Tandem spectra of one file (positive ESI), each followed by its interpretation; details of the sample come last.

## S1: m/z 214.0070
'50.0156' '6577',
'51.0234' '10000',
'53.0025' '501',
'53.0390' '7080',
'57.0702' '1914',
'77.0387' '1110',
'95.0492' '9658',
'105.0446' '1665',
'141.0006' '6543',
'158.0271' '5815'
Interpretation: No confident formula. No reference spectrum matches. Retention time: 576 s.

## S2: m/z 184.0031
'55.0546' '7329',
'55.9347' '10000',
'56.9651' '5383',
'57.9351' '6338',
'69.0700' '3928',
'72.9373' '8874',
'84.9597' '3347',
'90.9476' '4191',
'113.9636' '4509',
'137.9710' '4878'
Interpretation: Reads as inorganic or metal-containing ion. Retention time: 575 s.

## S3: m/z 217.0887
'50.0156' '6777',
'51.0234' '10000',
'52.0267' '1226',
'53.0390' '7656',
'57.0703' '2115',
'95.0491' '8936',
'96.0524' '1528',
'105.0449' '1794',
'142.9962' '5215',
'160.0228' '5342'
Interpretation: By mass alone: 57.0703 C4H9+, 53.0390 C4H5+, 51.0234 C4H3+. Candidate ion formulas, none certain: C10H17O3S+ (score 0.19, explains 55%). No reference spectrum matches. Retention time: 579 s.

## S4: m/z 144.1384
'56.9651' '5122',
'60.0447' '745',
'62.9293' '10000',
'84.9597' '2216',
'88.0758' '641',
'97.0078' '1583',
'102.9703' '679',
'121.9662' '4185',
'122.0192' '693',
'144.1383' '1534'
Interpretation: Composition C8H18NO+; not identified further. Much of the strong signal is not assigned to this ion. Retention time: 573 s.

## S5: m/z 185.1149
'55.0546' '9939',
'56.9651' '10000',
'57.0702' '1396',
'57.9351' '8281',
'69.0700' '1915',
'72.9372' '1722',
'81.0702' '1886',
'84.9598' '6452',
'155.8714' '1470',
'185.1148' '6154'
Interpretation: Best ion formula, uncertain: C8H18NaO3+. A better scan would help confirm this. Retention time: 578 s.

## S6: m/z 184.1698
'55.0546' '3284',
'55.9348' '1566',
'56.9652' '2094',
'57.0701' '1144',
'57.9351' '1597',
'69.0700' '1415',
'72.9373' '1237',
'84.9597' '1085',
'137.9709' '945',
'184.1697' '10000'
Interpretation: Best ion formula, uncertain: C11H22NO+. Retention time: 571 s.

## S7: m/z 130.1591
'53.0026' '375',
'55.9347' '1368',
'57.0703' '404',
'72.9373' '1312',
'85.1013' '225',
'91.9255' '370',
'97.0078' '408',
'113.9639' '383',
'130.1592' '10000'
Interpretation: Best ion formula, uncertain: C8H20N+. Retention time: 570 s.

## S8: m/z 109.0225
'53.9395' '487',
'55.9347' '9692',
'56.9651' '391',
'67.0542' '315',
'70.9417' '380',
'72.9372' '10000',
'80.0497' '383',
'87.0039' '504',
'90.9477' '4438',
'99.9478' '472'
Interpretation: Reads as inorganic or metal-containing ion. Retention time: 573 s.

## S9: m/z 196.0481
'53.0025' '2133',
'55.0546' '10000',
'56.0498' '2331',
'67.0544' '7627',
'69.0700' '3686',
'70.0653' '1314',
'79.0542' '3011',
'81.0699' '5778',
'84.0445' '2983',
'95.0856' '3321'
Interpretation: By mass alone: 84.0445 C4H6NO+, 56.0498 C3H6N+. Often a marker: 84.0445 (glutamate or glutamine fragment); isomers are possible. No confident formula. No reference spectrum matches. Retention time: 575 s.

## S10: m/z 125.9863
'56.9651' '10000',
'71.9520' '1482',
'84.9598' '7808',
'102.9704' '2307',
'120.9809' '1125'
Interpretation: Reads as inorganic or metal-containing ion. Retention time: 570 s.

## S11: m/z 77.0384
'50.0156' '4968' <C4H2+•>,
'51.0234' '10000' <C4H3+ (C2H2 lost)>,
'52.0267' '262',
'53.0025' '474',
'53.0391' '978',
'55.9348' '1064',
'63.5162' '234',
'72.9370' '335',
'77.0387' '561' <precursor>
Interpretation: Best ion formula, uncertain: C6H5+. Retention time: 573 s.
Chance of each structure for C6H6O [M+H-H2O]+: Phenol, Oc1ccccc1 (0.40) | none of these (0.60)

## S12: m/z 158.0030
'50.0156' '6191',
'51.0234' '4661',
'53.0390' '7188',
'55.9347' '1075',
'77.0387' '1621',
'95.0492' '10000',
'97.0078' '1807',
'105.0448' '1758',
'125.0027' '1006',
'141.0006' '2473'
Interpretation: No confident formula. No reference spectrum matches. Retention time: 572 s.

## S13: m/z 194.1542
'51.0232' '1139' <C4H3+>,
'55.0546' '424' <C4H7+>,
'56.9652' '1213',
'58.0654' '407' <C3H8N+>,
'67.0544' '1587' <C5H7+>,
'81.0700' '712' <C6H9+>,
'84.0443' '406' <C4H6NO+>,
'93.0699' '479' <C7H9+>,
'107.0490' '471' <C7H7O+ (C5H13N lost)>,
'194.1541' '10000' <precursor>
Interpretation: Best ion formula, uncertain: C12H20NO+. Retention time: 578 s.

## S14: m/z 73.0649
'53.7564' '439',
'55.0546' '10000' <C4H7+ (H2O lost)>,
'57.4112' '455',
'67.7410' '502'
Interpretation: Composition C4H9O+; not identified further. A better scan would help confirm this. Retention time: 569 s.
Chance of each structure for C4H8O [M+H]+: 2-methylpropanal, CC(C)C=O (0.10) | Butanone, CCC(C)=O (0.05) | none of these (0.85)

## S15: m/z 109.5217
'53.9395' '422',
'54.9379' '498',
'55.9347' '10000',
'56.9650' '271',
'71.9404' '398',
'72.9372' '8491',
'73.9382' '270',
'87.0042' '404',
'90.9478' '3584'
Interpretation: Reads as inorganic or metal-containing ion. Retention time: 574 s.

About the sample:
Sample origin: Homo sapiens
Acquired on: Q Exactive
Sample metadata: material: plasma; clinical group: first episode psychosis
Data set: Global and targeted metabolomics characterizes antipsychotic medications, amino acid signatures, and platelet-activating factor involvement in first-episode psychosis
